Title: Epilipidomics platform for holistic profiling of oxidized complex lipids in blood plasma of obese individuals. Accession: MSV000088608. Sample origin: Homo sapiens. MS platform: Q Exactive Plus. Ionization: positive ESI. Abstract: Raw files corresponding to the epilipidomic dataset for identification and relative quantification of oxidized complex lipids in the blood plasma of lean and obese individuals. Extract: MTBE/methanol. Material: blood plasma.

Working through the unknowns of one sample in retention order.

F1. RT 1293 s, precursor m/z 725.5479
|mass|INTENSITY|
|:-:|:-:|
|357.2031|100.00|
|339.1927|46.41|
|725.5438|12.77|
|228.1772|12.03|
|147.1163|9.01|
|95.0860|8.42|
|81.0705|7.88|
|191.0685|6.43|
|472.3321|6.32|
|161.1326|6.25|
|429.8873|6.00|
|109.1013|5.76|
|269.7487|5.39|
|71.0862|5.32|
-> Small ions: 109.1013 C8H13+, 95.0860 C7H11+, 81.0705 C6H9+, 71.0862 C5H11+.

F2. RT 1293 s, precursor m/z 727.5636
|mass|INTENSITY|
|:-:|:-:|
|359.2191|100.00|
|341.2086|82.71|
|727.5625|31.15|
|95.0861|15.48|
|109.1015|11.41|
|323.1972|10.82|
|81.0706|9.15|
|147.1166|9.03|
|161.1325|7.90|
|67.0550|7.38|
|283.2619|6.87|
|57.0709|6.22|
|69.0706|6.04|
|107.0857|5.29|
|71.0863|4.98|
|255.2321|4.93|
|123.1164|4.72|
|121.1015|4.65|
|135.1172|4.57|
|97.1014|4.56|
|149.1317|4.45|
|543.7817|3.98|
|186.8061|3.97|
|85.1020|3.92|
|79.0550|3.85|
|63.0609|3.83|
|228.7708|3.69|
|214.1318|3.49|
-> Best ion formula, uncertain: C47H76NaO4+.

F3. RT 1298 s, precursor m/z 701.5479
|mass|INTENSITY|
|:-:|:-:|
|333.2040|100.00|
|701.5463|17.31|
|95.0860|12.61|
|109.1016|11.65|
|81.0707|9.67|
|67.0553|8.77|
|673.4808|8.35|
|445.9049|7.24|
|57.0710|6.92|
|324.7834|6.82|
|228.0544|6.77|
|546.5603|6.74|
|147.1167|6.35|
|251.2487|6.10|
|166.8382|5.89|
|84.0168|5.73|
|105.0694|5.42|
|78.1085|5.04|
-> Tentatively the lipid CE 18:3;O2 (C45H74O4, [M+Na]+).
Peak formulas, by exact mass: 57.0710 = C4H9+ | 67.0553 = C5H7+ | 81.0707 = C6H9+ | 95.0860 = C7H11+ | 105.0694 = C8H9+ | 109.1016 = C8H13+ | 147.1167 = C11H15+ | 333.2040 = C18H30NaO4+ | 701.5463 = precursor

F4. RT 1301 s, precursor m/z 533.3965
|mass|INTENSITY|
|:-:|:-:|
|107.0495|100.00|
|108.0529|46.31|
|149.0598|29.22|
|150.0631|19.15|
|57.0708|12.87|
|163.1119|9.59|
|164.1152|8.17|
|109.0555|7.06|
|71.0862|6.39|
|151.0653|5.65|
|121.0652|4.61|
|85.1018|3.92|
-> Small ions: 107.0495 C7H7O+, 71.0862 C5H11+.

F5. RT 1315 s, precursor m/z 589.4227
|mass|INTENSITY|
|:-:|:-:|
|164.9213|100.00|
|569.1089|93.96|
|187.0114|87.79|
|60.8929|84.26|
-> Best ion formula, uncertain: C32H62O7P+. A better scan would help confirm this.

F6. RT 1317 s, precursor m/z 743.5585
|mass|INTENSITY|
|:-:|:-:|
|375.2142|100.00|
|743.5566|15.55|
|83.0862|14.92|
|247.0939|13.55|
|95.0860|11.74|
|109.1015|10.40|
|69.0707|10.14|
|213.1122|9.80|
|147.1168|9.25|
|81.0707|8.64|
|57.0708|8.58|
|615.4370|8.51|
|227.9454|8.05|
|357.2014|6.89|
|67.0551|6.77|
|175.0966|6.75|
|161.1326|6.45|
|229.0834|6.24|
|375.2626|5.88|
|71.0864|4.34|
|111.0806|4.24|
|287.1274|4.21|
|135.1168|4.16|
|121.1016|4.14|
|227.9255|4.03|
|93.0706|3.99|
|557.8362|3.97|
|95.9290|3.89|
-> Small ions: 109.1015 C8H13+, 95.0860 C7H11+, 83.0862 C6H11+, 81.0707 C6H9+.

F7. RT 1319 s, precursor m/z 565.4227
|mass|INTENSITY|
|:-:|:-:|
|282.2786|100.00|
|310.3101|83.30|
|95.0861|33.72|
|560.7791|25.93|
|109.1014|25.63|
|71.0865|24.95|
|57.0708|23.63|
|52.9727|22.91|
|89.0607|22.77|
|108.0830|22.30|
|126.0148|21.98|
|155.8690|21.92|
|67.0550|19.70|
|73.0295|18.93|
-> Small ions: 109.1014 C8H13+, 95.0861 C7H11+.

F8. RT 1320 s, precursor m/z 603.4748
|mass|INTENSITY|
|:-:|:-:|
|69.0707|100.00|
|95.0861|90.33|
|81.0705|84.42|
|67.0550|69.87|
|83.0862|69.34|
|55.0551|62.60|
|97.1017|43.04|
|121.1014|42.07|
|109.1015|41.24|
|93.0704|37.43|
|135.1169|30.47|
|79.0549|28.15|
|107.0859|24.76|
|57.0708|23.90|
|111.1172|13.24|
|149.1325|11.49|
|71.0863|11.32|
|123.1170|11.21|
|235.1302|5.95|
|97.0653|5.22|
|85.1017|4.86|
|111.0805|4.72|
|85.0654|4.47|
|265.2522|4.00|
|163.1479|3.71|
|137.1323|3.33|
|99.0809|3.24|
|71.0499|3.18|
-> Small ions: 123.1170 C9H15+, 121.1014 C9H13+, 111.1172 C8H15+, 109.1015 C8H13+, 107.0859 C8H11+, 97.1017 C7H13+, 97.0653 C6H9O+, 95.0861 C7H11+, 93.0704 C7H9+, 83.0862 C6H11+, 81.0705 C6H9+, 79.0549 C6H7+.

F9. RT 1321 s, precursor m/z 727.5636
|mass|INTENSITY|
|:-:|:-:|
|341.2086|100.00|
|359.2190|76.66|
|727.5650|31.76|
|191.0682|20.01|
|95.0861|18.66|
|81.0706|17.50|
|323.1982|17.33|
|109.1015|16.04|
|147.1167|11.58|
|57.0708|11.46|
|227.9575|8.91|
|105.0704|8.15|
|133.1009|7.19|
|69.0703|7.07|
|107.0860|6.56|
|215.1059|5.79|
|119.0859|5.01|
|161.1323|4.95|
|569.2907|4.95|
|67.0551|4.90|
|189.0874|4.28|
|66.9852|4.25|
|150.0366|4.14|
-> Best ion formula, uncertain: C47H76NaO4+.

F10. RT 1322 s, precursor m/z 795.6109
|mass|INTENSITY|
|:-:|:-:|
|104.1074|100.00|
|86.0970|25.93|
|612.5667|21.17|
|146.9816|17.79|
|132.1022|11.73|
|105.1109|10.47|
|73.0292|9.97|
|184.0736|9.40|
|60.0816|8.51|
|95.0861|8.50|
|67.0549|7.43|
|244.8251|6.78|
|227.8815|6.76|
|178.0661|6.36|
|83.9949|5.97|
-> Small ions: 132.1022 C6H14NO2+, 104.1074 C5H14NO+, 95.0861 C7H11+, 86.0970 C5H12N+, 67.0549 C5H7+.

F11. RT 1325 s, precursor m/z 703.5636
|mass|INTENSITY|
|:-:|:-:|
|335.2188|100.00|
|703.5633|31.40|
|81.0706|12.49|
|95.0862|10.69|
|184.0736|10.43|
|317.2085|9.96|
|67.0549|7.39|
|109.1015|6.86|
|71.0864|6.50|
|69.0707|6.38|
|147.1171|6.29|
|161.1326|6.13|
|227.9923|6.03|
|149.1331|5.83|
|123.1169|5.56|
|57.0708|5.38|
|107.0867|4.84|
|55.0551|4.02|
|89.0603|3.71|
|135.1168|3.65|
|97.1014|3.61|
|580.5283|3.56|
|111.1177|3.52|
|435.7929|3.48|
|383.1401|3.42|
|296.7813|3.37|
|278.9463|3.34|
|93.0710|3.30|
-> Best ion formula, uncertain: C45H76NaO4+.

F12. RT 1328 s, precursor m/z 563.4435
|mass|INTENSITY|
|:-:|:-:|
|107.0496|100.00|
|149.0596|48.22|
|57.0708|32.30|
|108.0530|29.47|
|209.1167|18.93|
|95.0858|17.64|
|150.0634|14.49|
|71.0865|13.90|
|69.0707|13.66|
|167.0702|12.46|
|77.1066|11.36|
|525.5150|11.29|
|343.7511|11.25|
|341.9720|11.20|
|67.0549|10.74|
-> Small ions: 107.0496 C7H7O+, 95.0858 C7H11+, 67.0549 C5H7+.

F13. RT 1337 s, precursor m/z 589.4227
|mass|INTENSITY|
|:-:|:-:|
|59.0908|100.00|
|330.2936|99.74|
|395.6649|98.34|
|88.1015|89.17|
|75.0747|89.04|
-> Best ion formula, uncertain: C32H62O7P+. A better scan would help confirm this.

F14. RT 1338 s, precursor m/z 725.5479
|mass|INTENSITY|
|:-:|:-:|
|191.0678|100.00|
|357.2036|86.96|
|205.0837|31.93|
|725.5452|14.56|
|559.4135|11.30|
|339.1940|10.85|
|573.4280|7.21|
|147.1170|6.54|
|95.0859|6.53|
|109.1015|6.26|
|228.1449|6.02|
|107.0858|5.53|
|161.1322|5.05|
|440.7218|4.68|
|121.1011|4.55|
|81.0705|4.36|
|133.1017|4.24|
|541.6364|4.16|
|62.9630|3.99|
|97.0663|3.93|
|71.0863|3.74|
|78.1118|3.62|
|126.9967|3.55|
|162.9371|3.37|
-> Small ions: 147.1170 C11H15+, 109.1015 C8H13+, 107.0858 C8H11+, 95.0859 C7H11+.

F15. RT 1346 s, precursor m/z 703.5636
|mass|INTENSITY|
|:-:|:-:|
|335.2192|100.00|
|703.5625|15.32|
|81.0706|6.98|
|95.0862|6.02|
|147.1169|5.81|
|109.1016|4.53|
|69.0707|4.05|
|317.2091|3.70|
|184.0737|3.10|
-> Best ion formula, uncertain: C45H76NaO4+.

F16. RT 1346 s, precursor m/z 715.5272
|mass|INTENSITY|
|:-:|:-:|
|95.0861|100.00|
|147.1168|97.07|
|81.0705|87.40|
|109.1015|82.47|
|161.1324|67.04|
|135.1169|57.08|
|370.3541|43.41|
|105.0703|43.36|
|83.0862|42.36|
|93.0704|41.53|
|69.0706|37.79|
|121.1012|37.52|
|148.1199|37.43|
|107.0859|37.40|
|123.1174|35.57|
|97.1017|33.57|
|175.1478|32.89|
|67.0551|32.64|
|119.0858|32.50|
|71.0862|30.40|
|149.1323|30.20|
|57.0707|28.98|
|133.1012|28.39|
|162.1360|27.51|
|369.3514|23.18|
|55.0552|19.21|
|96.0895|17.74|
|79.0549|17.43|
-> Small ions: 135.1169 C10H15+, 123.1174 C9H15+, 121.1012 C9H13+, 119.0858 C9H11+, 109.1015 C8H13+, 107.0859 C8H11+, 105.0703 C8H9+, 97.1017 C7H13+, 95.0861 C7H11+, 93.0704 C7H9+, 83.0862 C6H11+, 81.0705 C6H9+, 79.0549 C6H7+, 71.0862 C5H11+, 69.0706 C5H9+.

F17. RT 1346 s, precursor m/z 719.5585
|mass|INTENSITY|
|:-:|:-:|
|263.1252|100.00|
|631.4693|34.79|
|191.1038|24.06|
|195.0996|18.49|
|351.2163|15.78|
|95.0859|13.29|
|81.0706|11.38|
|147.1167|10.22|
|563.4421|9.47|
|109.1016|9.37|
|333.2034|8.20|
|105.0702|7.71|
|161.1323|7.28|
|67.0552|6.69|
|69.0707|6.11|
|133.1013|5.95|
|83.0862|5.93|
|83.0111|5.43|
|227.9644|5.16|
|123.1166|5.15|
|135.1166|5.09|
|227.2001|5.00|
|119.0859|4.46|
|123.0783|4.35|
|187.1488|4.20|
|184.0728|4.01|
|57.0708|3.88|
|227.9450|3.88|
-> Best ion formula, uncertain: C45H76NaO5+.

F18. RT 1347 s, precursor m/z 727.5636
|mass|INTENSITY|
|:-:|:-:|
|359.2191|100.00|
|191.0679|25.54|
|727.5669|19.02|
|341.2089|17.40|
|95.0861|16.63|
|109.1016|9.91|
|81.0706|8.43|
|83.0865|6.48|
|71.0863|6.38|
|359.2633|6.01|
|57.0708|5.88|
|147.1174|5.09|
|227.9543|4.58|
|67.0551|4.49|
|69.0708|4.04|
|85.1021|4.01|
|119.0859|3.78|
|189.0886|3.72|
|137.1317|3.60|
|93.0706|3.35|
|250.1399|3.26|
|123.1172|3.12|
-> Best ion formula, uncertain: C47H76NaO4+.

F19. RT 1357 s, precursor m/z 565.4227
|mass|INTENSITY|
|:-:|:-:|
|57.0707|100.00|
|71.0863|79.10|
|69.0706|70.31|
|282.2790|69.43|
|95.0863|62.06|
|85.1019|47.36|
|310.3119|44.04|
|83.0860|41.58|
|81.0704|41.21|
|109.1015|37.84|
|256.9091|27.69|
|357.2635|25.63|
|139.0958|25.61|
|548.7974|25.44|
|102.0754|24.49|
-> Small ions: 109.1015 C8H13+, 95.0863 C7H11+, 85.1019 C6H13+, 83.0860 C6H11+, 81.0704 C6H9+, 71.0863 C5H11+, 69.0706 C5H9+.
